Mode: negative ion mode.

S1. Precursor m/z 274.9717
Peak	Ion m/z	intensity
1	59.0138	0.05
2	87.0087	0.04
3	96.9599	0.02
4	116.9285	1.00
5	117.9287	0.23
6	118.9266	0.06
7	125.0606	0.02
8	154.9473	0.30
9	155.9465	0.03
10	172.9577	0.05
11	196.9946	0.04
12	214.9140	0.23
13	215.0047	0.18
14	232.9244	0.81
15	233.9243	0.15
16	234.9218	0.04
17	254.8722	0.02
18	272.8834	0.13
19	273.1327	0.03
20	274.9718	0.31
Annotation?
Reads as inorganic or metal-containing ion. Retention 0.3 min. Energy setting: 30.

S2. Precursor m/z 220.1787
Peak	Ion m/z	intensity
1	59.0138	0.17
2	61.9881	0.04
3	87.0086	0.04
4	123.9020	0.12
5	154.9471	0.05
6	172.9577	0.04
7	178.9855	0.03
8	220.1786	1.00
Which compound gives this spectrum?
No annotation. Retention 0.4 min. Energy setting: 30.

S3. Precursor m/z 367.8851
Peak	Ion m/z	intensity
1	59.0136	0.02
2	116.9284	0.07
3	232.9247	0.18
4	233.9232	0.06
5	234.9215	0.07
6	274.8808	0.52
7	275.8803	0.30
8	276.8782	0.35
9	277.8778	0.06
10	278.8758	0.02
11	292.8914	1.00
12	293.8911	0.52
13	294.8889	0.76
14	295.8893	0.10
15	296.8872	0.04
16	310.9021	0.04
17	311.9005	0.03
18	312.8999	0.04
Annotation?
Reads as inorganic or metal-containing ion. Retention 0.3 min. Energy setting: 30.

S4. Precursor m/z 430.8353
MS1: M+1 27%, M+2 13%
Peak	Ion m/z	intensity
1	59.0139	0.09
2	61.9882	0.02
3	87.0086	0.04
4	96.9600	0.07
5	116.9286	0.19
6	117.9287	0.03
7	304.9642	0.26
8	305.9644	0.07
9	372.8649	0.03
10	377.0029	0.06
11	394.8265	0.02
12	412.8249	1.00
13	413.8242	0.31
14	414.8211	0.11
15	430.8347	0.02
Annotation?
Reads as inorganic or metal-containing ion. Retention 0.4 min. Energy setting: 30.

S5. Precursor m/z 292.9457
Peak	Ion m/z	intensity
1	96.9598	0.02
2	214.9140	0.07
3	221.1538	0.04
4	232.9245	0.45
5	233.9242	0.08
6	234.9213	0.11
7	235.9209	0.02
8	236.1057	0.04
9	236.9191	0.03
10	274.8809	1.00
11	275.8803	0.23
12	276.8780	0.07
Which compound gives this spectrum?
Reads as inorganic or metal-containing ion. The spectrum may be mixed. Retention 0.4 min. Energy setting: 30.

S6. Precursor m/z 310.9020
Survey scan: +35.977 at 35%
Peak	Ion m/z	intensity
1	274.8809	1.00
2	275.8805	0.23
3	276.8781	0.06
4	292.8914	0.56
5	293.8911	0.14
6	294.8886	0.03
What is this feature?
Reads as inorganic or metal-containing ion. Retention 0.4 min. Energy setting: 30.

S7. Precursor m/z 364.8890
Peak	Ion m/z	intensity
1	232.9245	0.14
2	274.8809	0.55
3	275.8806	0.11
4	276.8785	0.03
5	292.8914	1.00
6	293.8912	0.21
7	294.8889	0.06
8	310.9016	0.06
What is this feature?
Reads as inorganic or metal-containing ion. Retention 0.4 min. Energy setting: 30.

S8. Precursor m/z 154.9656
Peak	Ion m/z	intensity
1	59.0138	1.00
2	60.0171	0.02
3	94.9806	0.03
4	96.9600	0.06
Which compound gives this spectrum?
Best ion formula, uncertain: C2H3O6S-. The spectrum may be mixed. Retention 0.3 min. Energy setting: 30.
Peaks:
  59.0138 C2H3O2-
  96.9600 HO4S-

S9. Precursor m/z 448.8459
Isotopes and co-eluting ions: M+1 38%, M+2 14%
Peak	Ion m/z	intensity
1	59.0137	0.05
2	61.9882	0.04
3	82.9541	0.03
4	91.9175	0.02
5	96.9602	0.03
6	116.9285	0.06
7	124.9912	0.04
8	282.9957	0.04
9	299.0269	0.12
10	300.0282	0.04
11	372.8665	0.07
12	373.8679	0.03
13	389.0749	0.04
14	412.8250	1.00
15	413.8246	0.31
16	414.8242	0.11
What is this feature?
Reads as inorganic or metal-containing ion. Retention 0.3 min. Energy setting: 30.

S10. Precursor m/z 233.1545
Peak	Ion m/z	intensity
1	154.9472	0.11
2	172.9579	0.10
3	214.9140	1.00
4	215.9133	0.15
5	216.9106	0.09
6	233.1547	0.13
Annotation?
Reads as inorganic or metal-containing ion. The spectrum may be mixed. Retention 0.4 min. Energy setting: 30.

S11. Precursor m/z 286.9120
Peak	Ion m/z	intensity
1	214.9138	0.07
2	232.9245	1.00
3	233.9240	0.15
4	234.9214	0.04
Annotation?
Reads as inorganic or metal-containing ion. Retention 0.4 min. Energy setting: 30.

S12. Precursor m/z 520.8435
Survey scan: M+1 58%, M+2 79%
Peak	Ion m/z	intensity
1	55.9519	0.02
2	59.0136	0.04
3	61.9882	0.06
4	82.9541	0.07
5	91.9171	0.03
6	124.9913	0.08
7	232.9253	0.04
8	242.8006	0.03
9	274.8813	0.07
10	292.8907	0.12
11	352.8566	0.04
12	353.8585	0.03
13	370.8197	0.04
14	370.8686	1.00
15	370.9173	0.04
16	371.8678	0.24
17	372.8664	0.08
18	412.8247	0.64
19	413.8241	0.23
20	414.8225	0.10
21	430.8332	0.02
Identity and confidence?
Reads as inorganic or metal-containing ion. Retention 0.3 min. Energy setting: 30.

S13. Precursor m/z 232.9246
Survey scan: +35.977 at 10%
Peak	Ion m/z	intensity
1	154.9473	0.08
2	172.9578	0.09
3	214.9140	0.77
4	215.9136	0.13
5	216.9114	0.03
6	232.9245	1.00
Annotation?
Reads as inorganic or metal-containing ion. Retention 0.4 min. Energy setting: 30.

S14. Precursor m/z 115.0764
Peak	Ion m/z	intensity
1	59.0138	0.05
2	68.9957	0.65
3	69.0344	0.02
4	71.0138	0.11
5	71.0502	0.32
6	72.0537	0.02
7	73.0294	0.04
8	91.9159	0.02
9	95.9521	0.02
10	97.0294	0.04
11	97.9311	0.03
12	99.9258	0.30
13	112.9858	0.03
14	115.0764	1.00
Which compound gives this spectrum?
Likely formula C6H12O2 ([M-H]-, ion C6H11O2-). Retention 0.3 min. Energy setting: 30.

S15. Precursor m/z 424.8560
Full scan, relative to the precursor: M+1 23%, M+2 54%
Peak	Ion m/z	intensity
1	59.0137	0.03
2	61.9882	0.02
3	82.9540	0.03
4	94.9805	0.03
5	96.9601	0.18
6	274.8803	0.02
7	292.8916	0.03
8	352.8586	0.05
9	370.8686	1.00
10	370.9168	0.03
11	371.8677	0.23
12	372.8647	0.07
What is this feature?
Reads as inorganic or metal-containing ion. Retention 0.4 min. Energy setting: 30.

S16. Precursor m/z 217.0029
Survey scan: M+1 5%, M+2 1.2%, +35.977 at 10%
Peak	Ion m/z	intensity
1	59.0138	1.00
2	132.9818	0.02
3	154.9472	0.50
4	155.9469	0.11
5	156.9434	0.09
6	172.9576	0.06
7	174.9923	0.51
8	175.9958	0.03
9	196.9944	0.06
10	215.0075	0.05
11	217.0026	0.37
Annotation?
Mass differences fit C2H2O to 174.9923. Small ions: 59.0138 C2H3O2-. Retention 0.4 min. Energy setting: 30.

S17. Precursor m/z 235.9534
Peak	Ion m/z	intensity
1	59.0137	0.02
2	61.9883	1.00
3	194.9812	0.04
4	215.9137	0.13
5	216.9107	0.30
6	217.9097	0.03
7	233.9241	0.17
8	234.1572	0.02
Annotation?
Reads as inorganic or metal-containing ion. Retention 0.4 min. Energy setting: 30.

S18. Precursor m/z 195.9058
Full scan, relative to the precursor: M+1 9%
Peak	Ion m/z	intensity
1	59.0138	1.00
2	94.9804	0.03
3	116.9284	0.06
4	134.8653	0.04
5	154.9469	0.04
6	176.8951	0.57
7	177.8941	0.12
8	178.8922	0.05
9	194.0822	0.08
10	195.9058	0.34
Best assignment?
Reads as inorganic or metal-containing ion. Retention 0.4 min. Energy setting: 30.

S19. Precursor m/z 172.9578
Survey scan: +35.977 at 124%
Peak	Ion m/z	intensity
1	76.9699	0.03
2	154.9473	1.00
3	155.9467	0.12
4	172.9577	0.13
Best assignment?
Mass differences fit H2O to 154.9473. Candidate ion formulas, none certain: C5H2ClN2OS- 0.41. Retention 0.4 min. Energy setting: 30.

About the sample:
Species: Homo sapiens
Instrument: Thermo Q Exactive Orbitrap
Clinical group: healthy control
Material: blood serum
Run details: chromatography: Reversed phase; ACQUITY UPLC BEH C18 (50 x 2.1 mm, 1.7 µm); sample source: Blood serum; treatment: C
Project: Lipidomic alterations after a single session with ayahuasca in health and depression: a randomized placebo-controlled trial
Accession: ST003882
